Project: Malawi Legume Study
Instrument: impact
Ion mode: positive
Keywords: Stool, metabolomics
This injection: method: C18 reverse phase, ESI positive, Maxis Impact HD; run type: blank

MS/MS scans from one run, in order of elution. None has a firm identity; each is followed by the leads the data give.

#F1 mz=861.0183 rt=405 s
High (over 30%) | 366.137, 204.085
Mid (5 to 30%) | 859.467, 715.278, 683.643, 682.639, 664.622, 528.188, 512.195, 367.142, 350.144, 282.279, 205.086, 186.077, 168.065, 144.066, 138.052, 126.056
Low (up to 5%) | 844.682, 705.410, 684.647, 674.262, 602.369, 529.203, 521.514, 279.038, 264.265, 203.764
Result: Low-mass fragments fit 144.066 C6H10NO3+, 126.056 C6H8NO2+.

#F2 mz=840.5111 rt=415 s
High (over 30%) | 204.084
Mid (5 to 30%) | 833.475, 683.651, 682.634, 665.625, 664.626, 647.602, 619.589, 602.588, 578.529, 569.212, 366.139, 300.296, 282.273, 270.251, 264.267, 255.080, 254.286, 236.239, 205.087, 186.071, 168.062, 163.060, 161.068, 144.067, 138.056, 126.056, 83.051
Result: Best ion formula, uncertain: C44H74NO14+.

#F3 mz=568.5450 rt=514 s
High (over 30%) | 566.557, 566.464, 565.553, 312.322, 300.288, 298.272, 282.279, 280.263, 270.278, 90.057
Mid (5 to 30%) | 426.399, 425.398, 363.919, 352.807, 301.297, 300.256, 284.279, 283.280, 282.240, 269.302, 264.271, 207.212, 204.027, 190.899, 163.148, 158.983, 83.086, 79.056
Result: Low-mass fragments fit 163.148 C12H19+, 83.086 C6H11+.

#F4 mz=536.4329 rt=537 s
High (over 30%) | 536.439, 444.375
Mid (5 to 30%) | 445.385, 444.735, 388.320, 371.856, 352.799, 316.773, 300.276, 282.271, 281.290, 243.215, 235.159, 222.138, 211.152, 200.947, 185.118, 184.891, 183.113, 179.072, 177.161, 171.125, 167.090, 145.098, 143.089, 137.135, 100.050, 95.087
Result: Low-mass fragments fit 100.050 C3H6N3O+, 95.087 C7H11+.
